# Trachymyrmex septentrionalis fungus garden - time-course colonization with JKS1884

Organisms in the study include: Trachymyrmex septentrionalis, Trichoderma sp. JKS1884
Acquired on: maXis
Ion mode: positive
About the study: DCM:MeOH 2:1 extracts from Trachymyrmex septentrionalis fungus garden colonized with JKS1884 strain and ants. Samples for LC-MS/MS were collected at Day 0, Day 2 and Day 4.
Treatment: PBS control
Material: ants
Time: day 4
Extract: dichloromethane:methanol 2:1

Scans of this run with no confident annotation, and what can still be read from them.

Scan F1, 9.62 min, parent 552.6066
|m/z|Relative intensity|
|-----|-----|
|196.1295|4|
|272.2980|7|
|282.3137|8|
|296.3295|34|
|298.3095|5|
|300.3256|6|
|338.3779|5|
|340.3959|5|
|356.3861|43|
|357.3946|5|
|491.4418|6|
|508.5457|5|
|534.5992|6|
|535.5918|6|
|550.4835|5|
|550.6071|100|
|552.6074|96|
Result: Best ion formula, uncertain: C37H78NO+. This scan alone may not settle the call.

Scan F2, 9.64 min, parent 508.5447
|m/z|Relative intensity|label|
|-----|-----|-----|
|254.2478|8|C16H32NO+|
|256.2631|11|C16H34NO+|
|282.2748|9||
|284.2947|4|C18H38NO+|
|338.3787|4|C23H48N+|
|356.3896|53|C23H50NO+|
|357.3897|10||
|508.5446|100|C34H70NO+ precursor|
Result: Best ion formula, uncertain: C34H70NO+. (p = 0.81)

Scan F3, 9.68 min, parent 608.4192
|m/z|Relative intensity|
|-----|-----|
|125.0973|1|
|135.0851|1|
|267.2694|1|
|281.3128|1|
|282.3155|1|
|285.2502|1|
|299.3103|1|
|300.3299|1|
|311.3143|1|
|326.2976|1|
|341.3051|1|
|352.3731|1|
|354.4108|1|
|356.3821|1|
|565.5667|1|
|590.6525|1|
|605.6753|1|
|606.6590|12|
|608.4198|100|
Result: Best ion formula, uncertain: C36H60NNaO3P+. This ion alone may not settle the call.

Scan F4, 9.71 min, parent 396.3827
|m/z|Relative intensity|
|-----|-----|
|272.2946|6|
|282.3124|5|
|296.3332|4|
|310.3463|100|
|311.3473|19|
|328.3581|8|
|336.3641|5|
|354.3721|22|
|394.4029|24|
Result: Best ion formula, uncertain: C25H50NO2+. This scan alone may not settle the call.

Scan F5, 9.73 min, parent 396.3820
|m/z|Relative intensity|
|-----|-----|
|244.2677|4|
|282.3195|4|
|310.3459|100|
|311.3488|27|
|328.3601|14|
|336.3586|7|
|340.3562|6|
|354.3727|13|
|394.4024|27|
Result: Best ion formula, uncertain: C25H50NO2+. This scan alone may not settle the call.

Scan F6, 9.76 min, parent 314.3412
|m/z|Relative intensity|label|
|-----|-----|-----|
|188.1962|4||
|198.2247|7||
|212.2431|16||
|226.2538|17|C15H32N+ (C5H12O lost)|
|227.2699|5||
|244.1412|5||
|244.2637|12|C15H34NO+ (C5H10 lost)|
|268.2997|9|C18H38N+ (C2H6O lost)|
|282.3165|100|C19H40N+ (CH4O lost)|
|283.3154|36||
|312.1833|6||
|312.3392|12||
|314.3375|11||
Result: Best ion formula, uncertain: C20H44NO+. This scan alone may not settle the call. (p = 0.77)

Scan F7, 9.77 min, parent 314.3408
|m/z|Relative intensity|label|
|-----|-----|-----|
|184.2091|5||
|198.2229|5|C13H28N+|
|226.2554|9|C15H32N+ (C5H12O lost)|
|244.2578|4||
|268.3026|5|C18H38N+ (C2H6O lost)|
|282.3162|100|C19H40N+ (CH4O lost)|
|283.3186|23||
|314.3375|10||
Result: Best ion formula, uncertain: C20H44NO+. This scan alone may not settle the call. (p = 0.79)

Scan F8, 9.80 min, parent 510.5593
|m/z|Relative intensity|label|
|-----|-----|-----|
|338.3778|7|C23H48N+|
|356.3886|100|C23H50NO+|
|357.3922|21||
|358.3889|4||
|508.5532|9||
Result: Best ion formula, uncertain: C34H72NO+. (p = 0.72)

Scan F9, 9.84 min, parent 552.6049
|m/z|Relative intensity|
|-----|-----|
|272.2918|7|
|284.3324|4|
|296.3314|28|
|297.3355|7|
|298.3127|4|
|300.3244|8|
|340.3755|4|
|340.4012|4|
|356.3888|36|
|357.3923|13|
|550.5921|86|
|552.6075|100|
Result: Best ion formula, uncertain: C37H78NO+.

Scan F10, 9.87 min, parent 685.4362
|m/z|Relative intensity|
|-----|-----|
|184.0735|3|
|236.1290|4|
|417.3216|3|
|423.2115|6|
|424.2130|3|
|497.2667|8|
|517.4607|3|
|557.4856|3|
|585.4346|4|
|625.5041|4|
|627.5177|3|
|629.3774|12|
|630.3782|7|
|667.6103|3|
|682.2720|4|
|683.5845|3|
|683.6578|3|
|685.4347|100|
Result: Best ion formula, uncertain: C42H63NaO4P+. This ion alone may not settle the call.

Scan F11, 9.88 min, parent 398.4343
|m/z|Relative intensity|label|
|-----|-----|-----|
|142.1625|7||
|144.1772|6||
|198.2283|8||
|226.2477|8||
|240.2646|6||
|244.2618|22||
|254.2836|6||
|272.2972|19|C17H38NO+|
|282.3119|34||
|283.3176|9||
|296.3306|22||
|300.3295|9|C19H42NO+ (C7H14 lost)|
|310.3468|100|C21H44N+ (C5H12O lost)|
|311.3529|33||
|326.3492|7||
|327.3481|6||
|328.3576|46|C21H46NO+ (C5H10 lost)|
|329.3582|7||
|352.3910|7||
|396.3889|7||
|396.4548|50||
|398.4345|14|C26H56NO+ precursor|
Result: Best ion formula, uncertain: C26H56NO+. This scan alone may not settle the call. (p = 0.78)

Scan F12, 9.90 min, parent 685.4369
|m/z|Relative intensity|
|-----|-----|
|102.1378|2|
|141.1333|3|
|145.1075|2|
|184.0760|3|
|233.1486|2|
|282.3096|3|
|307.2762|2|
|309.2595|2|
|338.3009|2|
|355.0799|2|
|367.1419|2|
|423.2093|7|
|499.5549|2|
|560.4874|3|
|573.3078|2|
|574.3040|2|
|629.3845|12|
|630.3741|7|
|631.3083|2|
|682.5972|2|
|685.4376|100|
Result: Best ion formula, uncertain: C42H63NaO4P+. This ion alone may not settle the call.

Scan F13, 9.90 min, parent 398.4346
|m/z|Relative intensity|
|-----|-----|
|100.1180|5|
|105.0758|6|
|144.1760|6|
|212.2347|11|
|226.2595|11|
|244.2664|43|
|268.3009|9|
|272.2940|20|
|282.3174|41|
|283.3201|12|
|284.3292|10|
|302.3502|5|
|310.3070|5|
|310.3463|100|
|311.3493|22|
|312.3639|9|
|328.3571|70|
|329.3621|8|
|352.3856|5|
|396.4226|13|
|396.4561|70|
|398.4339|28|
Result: Best ion formula, uncertain: C26H56NO+. This scan alone may not settle the call.

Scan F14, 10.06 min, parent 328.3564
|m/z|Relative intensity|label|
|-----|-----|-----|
|97.1031|6||
|114.1294|5|C7H16N+|
|116.9766|4||
|132.1442|8||
|174.1884|20||
|198.2251|12||
|216.2275|5||
|268.3163|5||
|282.3158|100|C19H40N+ (C2H6O lost)|
|283.3173|29||
|326.3773|10||
|328.3546|9||
Result: Ion C21H46NO+, likely [M+H]+ of C21H45NO; structure open. This scan alone may not settle the call. (p = 0.84)

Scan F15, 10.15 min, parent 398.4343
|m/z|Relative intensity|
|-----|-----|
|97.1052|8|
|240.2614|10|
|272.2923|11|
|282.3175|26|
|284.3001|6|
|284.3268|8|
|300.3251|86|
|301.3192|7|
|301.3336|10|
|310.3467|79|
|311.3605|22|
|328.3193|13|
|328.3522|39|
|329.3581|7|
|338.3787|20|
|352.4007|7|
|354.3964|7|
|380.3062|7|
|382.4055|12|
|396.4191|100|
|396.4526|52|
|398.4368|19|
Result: Best ion formula, uncertain: C26H56NO+.
